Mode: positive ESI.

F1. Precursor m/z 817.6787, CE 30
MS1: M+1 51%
86.0964 : 3; 184.0732 : 100 (C5H15NO4P+); 185.0766 : 19; 186.0777 : 7
-> Tentative composition C46H94N2O7P+. This ion alone may not settle the call. (p = 0.88). It comes off at 16.6 min.

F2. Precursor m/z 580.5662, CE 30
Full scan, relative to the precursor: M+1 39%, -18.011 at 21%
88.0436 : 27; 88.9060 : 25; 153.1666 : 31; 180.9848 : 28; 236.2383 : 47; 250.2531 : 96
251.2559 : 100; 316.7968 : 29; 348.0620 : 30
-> Tentative composition C37H74NO3+. Much of the strong signal is not assigned to this ion. It comes off at 16.5 min.

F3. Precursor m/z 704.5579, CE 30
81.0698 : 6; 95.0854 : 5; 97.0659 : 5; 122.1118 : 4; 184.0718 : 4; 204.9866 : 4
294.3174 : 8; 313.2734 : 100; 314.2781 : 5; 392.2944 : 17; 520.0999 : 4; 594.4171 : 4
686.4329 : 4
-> Fragments with one fitting formula: 95.0854 C7H11+, 81.0698 C6H9+. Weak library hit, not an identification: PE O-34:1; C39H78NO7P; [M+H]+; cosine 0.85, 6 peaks. It comes off at 16.6 min.

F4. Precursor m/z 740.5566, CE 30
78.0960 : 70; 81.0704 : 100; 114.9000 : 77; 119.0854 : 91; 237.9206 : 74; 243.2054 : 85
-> Tentative composition C40H80NNaO7P+. This scan alone may not settle the call. Much of the strong signal is not assigned to this ion. The spectrum may be mixed. It comes off at 16.5 min.

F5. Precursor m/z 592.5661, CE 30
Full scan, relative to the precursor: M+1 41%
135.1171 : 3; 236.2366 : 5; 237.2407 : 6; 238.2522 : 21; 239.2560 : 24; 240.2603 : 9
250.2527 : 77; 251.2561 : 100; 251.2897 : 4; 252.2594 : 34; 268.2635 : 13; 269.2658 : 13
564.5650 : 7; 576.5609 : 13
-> Ion formula C38H74NO3+; adduct and structure open. Much of the strong signal is not assigned to this ion. It comes off at 16.6 min.

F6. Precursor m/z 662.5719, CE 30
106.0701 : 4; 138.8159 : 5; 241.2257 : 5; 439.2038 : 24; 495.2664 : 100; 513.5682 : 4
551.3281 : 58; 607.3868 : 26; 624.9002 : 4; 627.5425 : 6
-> Ion formula C41H76NO5+; adduct and structure open. Much of the strong signal is not assigned to this ion. It comes off at 16.5 min.

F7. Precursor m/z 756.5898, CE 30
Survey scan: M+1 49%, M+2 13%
81.0699 : 7 (C6H9+); 83.0857 : 8 (C6H11+); 95.0856 : 14 (C7H11+); 96.0891 : 7; 97.1007 : 8 (C7H13+); 109.1014 : 14 (C8H13+)
121.1011 : 10 (C9H13+); 184.0735 : 14 (C5H15NO4P+); 247.1022 : 6; 265.2525 : 5 (C18H33O+); 321.3352 : 9; 339.2889 : 70 (C21H39O3+)
340.2925 : 100; 341.2954 : 48; 418.3103 : 14; 419.3135 : 22 (C26H43O4+); 420.3134 : 7; 479.8286 : 6
617.5745 : 10 (C40H75NO3+•); 689.6063 : 5
-> Ion formula C43H83NO7P+; adduct and structure open. Likely class: Glycerophospholipids. (p = 0.98). It comes off at 16.5 min.

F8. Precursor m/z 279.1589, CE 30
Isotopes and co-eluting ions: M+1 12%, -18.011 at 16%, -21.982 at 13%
57.0698 : 4; 123.0801 : 4; 149.0231 : 100 (C8H5O3+); 167.0341 : 3
-> Tentatively MEHP, CCCCC(CC)COC(=O)c1ccccc1C(=O)O (C16H22O4, [M+H]+). Likely class: Benzene and substituted derivatives. (p = 0.65). It comes off at 16.6 min.
Ranked candidates for C16H22O4 [M+H]+: 0.65 MEHP, CCCCC(CC)COC(=O)c1ccccc1C(=O)O | 0.04 Octyl hydrogen phthalate, CCCCCCCCOC(=O)c1ccccc1C(=O)O | 0.31 not listed

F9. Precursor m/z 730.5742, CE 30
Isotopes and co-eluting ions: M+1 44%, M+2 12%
81.0697 : 8 (C6H9+); 83.0855 : 9 (C6H11+); 95.0853 : 11 (C7H11+); 96.0887 : 3; 97.0644 : 4; 97.1009 : 8 (C7H13+)
109.1010 : 6 (C8H13+); 111.1165 : 4; 121.1010 : 7 (C9H13+); 135.1166 : 5 (C10H15+); 265.2515 : 3; 266.2565 : 3
294.3157 : 7 (C20H40N+); 295.3183 : 8; 307.2998 : 4; 308.3012 : 6; 309.3026 : 3; 339.2891 : 65 (C21H39O3+)
340.2926 : 100; 341.2956 : 49; 392.2921 : 13 (C20H43NO4P+); 393.2955 : 19; 394.2976 : 10; 591.5623 : 3
-> Ion formula C41H81NO7P+; adduct and structure open. Likely class: Glycerophospholipids. (p = 0.99). It comes off at 16.5 min.

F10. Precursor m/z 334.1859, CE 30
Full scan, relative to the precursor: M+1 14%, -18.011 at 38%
89.0388 : 46 (C7H5+); 97.0646 : 100 (C6H9O+); 101.0597 : 46 (C5H9O2+); 113.0599 : 49 (C6H9O2+); 137.0368 : 39; 145.8562 : 38
176.2076 : 43
-> Ion formula C15H28NO7+; adduct and structure open. This scan alone may not settle the call. (p = 0.92). It comes off at 16.6 min.

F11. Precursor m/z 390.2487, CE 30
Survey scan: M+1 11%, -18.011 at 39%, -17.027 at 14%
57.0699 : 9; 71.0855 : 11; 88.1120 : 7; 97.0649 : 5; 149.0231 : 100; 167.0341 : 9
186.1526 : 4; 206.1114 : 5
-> Fragments with one fitting formula: 88.1120 C5H14N+, 71.0855 C5H11+, 57.0699 C4H9+. It comes off at 16.5 min.

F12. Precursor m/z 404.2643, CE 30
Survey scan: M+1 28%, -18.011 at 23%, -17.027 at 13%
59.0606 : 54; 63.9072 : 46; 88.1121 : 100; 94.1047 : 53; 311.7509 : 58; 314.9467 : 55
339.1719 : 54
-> Tentative composition C20H38NO7+. This scan alone may not settle the call. Much of the strong signal is not assigned to this ion. It comes off at 16.5 min.

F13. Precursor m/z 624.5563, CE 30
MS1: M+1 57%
81.0700 : 38 (C6H9+); 165.9462 : 21; 327.2908 : 68 (C23H37N+•); 337.2734 : 36 (C21H37O3+); 589.5200 : 100
-> Ion formula C38H74NO5+; adduct and structure open. Likely class: Glycerolipids. (p = 0.99). It comes off at 16.5 min.

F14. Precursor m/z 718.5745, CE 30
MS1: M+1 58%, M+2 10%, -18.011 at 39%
85.1011 : 61 (C6H13+); 207.8617 : 11; 294.2800 : 17; 577.5553 : 100 (C38H73O3+); 578.5543 : 18
-> Tentative composition C40H81NO7P+. Likely class: Glycerophospholipids. (p = 0.87). It comes off at 16.5 min.

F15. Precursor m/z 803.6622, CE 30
184.0732 : 100 (C5H15NO4P+); 185.0772 : 9; 339.2887 : 7 (C21H39O3+)
-> Tentative composition C45H92N2O7P+. (p = 0.72) The spectrum may be mixed. It comes off at 16.6 min.

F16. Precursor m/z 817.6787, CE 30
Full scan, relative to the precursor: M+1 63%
88.1120 : 3; 184.0732 : 100 (C5H15NO4P+); 339.2890 : 3
-> Tentative composition C46H94N2O7P+. This ion alone may not settle the call. (p = 0.81). It comes off at 16.5 min.

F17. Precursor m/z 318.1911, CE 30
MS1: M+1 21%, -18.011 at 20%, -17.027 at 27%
94.9378 : 64; 97.0648 : 100 (C6H9O+); 99.0434 : 69 (C5H7O2+); 101.0594 : 76 (C5H9O2+); 115.0751 : 75 (C6H11O2+); 218.0698 : 60
274.2375 : 64
-> Ion formula C15H28NO6+; adduct and structure open. This scan alone may not settle the call. (p = 0.95). It comes off at 16.6 min.

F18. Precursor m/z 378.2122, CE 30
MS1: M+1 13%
97.0647 : 100 (C6H9O+); 99.0440 : 64 (C5H7O2+); 115.0747 : 71 (C6H11O2+); 156.1922 : 56; 271.1284 : 54
-> Ion formula C17H32NO8+; adduct and structure open. This scan alone may not settle the call. (p = 0.91). It comes off at 16.5 min.

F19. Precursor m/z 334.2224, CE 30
97.0647 : 100 (C6H9O+); 101.0595 : 37 (C5H9O2+); 113.0601 : 45 (C6H9O2+); 177.2229 : 38; 256.7806 : 37
-> Tentative composition C16H32NO6+. This scan alone may not settle the call. (p = 0.89) The spectrum may be mixed. It comes off at 16.5 min.

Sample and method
Source: Caenorhabditis elegans
Instrument: Thermo Orbitrap ID-X Tribrid
Material: whole worms (day 1 adults)
Time: day 1 adult
Method: positive mode lipidomics, C18
Medium: NGM plates with OP50, 51 mM NaCl
Genotype: wild type
Run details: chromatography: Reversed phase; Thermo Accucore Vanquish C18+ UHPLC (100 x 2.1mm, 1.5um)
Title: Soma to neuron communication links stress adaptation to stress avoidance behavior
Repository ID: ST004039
